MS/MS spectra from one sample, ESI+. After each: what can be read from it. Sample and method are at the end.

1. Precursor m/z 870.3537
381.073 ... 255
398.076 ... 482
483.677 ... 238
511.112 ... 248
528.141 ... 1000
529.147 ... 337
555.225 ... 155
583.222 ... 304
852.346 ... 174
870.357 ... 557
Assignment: Precursor loses H2O to 852.346. tR 4.6 min.

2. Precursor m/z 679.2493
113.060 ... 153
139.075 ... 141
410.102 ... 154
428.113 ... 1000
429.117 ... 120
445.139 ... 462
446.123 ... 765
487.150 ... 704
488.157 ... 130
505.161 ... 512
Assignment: Ranked ion formulas (unconfirmed): C35H39N2O12+, score 0.10. tR 4.7 min.

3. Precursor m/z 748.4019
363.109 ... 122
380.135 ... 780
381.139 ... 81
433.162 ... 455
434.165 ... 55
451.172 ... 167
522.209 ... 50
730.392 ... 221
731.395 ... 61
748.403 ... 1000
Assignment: Precursor loses H2O to 730.392. Ranked ion formulas (unconfirmed): C38H58N3O12+, score 0.23. tR 4.7 min.

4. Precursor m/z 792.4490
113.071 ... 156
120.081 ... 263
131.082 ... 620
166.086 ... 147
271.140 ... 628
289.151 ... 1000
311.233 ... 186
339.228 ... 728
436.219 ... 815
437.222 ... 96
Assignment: Fragments with one fitting formula: 131.082 C5H11N2O2+, 120.081 C8H10N+, 113.071 C5H9N2O+. tR 4.7 min.

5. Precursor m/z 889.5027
131.082 ... 568 [C5H11N2O2+]
159.092 ... 665 [C10H11N2+]
188.071 ... 396 [C11H10NO2+]
205.097 ... 575 [C11H13N2O2+]
271.140 ... 393
289.151 ... 597 [C11H21N4O5+]
351.264 ... 240
379.259 ... 1000
475.230 ... 985
583.350 ... 250
Assignment: Ion formula probably C46H70N6NaO10+. This ion alone may not settle the call. tR 4.7 min.

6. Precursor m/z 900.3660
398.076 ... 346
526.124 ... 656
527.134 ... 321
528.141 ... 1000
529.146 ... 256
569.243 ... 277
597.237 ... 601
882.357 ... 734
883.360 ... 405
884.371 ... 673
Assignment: Precursor loses H2O to 882.357. tR 4.7 min.

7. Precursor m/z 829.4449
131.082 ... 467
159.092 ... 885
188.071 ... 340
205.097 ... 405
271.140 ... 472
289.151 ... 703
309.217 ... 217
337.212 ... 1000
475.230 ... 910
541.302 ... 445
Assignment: Fragments with one fitting formula: 159.092 C10H11N2+, 131.082 C5H11N2O2+. tR 4.7 min.

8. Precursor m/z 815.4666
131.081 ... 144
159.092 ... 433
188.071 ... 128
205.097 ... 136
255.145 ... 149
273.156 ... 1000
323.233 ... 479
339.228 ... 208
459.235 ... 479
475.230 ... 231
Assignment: Fragments with one fitting formula: 159.092 C10H11N2+, 131.081 C5H11N2O2+. tR 4.7 min.

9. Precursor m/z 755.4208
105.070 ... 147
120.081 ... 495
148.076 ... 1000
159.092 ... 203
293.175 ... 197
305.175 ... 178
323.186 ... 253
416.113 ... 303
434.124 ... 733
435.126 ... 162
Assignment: Fragments with one fitting formula: 159.092 C10H11N2+, 120.081 C8H10N+, 105.070 C8H9+. tR 4.7 min.

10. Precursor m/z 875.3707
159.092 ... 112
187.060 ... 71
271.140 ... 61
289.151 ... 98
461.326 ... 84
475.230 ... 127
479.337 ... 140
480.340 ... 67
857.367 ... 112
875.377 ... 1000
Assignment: Fragments with one fitting formula: 159.092 C10H11N2+. tR 4.7 min.

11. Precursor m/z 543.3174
114.055 ... 135 [C5H8NO2+]
131.081 ... 315 [C5H11N2O2+]
159.092 ... 745 [C10H11N2+]
188.071 ... 1000 [C11H10NO2+]
205.097 ... 428 [C11H13N2O2+]
282.123 ... 113 [C16H16N3O2+]
311.233 ... 294 [C17H31N2O3+]
339.228 ... 351 [C18H31N2O4+]
525.307 ... 191 [C29H41N4O5+]
543.318 ... 444 [precursor]
Assignment: Likely formula C29H42N4O6 ([M+H]+, ion C29H43N4O6+). tR 4.7 min.
Possible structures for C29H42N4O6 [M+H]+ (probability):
- CCCCCCC=CCCCC(=O)NC(CO)C(=O)NC(C)C(=O)NC(Cc1c[nH]c2ccccc12)C(=O)O (in silico) (8%)
- CCCCCCC=CCCCC(=O)NCC(=O)NC(C(=O)NC(Cc1c[nH]c2ccccc12)C(=O)O)C(C)O (in silico) (7%)
- other (85%)

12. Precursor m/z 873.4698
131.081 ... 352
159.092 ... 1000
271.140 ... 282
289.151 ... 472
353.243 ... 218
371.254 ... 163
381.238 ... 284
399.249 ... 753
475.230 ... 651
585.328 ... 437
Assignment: Fragments with one fitting formula: 159.092 C10H11N2+, 131.081 C5H11N2O2+. tR 4.8 min.

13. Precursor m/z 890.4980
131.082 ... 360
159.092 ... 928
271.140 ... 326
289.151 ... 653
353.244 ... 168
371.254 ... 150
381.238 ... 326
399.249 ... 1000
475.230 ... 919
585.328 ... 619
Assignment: Fragments with one fitting formula: 159.092 C10H11N2+, 131.082 C5H11N2O2+. tR 4.8 min.

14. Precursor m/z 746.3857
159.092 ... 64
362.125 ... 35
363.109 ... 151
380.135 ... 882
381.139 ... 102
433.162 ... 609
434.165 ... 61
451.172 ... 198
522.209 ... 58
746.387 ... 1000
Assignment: Fragments with one fitting formula: 159.092 C10H11N2+. Ranked ion formulas (unconfirmed): C38H56N3O12+, score 0.14. tR 4.8 min.

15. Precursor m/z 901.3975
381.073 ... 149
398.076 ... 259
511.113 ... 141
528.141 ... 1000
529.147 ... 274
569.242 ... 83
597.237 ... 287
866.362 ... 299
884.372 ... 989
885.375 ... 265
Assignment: Precursor loses NH3 to 884.372, H2O + NH3 to 866.362. tR 4.8 min.

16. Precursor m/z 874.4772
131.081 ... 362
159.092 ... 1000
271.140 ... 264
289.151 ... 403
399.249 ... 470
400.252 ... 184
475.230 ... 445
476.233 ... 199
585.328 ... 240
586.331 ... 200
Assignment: Fragments with one fitting formula: 159.092 C10H11N2+, 131.081 C5H11N2O2+. tR 4.8 min.

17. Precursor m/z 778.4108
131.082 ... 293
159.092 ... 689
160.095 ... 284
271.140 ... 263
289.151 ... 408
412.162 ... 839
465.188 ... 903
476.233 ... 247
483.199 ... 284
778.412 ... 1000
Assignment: Fragments with one fitting formula: 159.092 C10H11N2+, 131.082 C5H11N2O2+. tR 4.8 min.

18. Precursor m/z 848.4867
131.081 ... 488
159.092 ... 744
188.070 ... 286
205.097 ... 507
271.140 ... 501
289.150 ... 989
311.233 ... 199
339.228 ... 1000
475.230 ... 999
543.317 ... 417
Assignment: Fragments with one fitting formula: 159.092 C10H11N2+, 131.081 C5H11N2O2+. tR 4.8 min.

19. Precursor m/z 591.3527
105.070 ... 1000 [C8H9+]
107.049 ... 625 [C7H7O+]
117.070 ... 607 [C9H9+]
119.086 ... 713 [C9H11+]
131.086 ... 733 [C10H11+]
133.101 ... 615 [C10H13+]
143.086 ... 616 [C11H11+]
145.101 ... 903 [C11H13+]
223.133 ... 731 [C13H19O3+]
257.154 ... 636 [C17H21O2+]
Assignment: Ion formula probably C33H51O9+. tR 4.8 min.

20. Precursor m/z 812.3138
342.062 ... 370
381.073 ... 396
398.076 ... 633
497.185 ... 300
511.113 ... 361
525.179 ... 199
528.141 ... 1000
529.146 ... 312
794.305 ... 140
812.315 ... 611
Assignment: Precursor loses H2O to 794.305. tR 4.8 min.

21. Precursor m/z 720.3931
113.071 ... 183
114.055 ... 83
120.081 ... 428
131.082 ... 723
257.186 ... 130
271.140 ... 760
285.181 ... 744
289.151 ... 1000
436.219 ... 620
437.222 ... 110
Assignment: Fragments with one fitting formula: 131.082 C5H11N2O2+, 120.081 C8H10N+, 114.055 C5H8NO2+, 113.071 C5H9N2O+. tR 4.9 min.

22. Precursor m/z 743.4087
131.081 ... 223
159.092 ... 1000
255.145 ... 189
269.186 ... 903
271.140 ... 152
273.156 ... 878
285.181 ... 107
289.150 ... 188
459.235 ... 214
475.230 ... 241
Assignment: Fragments with one fitting formula: 159.092 C10H11N2+, 131.081 C5H11N2O2+. tR 4.9 min.

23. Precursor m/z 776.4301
113.071 ... 81 [C5H9N2O+]
131.081 ... 332 [C5H11N2O2+]
159.092 ... 1000 [C10H11N2+]
187.087 ... 67 [C11H11N2O+]
257.186 ... 68 [C13H25N2O3+]
271.140 ... 405
285.181 ... 412
289.150 ... 750
475.230 ... 485
476.233 ... 72
Assignment: Ion formula probably C36H58N9O10+. This ion alone may not settle the call. tR 4.9 min.

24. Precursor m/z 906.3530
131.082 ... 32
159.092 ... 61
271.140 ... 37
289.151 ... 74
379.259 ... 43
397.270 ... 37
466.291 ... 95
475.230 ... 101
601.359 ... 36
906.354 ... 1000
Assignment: Fragments with one fitting formula: 159.092 C10H11N2+, 131.082 C5H11N2O2+. tR 4.9 min.

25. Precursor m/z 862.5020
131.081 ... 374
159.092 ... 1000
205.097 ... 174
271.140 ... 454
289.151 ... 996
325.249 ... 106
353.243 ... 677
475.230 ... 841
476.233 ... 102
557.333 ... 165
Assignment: Fragments with one fitting formula: 159.092 C10H11N2+, 131.081 C5H11N2O2+. tR 4.9 min.

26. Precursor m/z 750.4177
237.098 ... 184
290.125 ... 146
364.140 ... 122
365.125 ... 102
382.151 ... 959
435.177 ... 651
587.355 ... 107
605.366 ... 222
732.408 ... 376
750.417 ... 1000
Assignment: Precursor loses H2O to 732.408. tR 4.9 min.

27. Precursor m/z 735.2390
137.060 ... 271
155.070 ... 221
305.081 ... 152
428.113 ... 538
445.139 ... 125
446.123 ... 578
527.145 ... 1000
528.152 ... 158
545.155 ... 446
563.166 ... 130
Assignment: Ranked ion formulas (unconfirmed): C37H39N2O14+, score 0.09. tR 5.0 min.

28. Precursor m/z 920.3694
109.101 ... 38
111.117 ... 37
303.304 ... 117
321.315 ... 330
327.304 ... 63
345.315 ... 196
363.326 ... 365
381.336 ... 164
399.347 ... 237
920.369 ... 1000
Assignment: Fragments with one fitting formula: 111.117 C8H15+, 109.101 C8H13+. tR 5.0 min.

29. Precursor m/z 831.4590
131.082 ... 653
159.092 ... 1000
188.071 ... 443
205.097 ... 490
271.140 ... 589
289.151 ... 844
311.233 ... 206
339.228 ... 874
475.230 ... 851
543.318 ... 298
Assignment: Fragments with one fitting formula: 159.092 C10H11N2+, 131.082 C5H11N2O2+. tR 5.0 min.

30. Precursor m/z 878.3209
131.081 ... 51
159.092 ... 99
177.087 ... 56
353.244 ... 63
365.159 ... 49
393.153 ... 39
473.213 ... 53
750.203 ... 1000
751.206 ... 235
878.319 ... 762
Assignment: Fragments with one fitting formula: 159.092 C10H11N2+, 131.081 C5H11N2O2+. tR 5.0 min.

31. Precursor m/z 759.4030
113.071 ... 68 [C5H9N2O+]
131.082 ... 316 [C5H11N2O2+]
159.092 ... 1000 [C10H11N2+]
187.087 ... 57 [C11H11N2O+]
257.186 ... 61 [C13H25N2O3+]
271.140 ... 336
285.181 ... 275
289.151 ... 395
475.230 ... 296
476.233 ... 46
Assignment: Likely formula C36H54N8O10 ([M+H]+, ion C36H55N8O10+). tR 5.0 min.

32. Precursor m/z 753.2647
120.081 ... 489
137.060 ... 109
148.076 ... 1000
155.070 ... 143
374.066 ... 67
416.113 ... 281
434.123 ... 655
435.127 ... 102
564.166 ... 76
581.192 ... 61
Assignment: Fragments with one fitting formula: 120.081 C8H10N+. Ranked ion formulas (unconfirmed): C27H46N4NaO19+, score 0.18; C41H41N2O12+, score 0.09. tR 5.0 min.

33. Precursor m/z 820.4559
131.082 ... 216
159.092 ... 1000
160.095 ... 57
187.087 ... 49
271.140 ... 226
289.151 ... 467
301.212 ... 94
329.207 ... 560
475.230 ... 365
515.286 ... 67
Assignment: Fragments with one fitting formula: 159.092 C10H11N2+, 131.082 C5H11N2O2+. tR 5.0 min.

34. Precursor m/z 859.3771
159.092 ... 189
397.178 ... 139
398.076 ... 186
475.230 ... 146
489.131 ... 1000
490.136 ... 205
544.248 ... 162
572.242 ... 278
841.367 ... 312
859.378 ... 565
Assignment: Precursor loses H2O to 841.367. Fragments with one fitting formula: 159.092 C10H11N2+. tR 5.0 min.

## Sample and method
Source: Streptomyces sp.
Acquired on: Q Exactive
Medium: ISP-2 agar
Time: 14 days
Method: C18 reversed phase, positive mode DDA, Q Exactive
Extract: methanol
Material: culture extract
Title: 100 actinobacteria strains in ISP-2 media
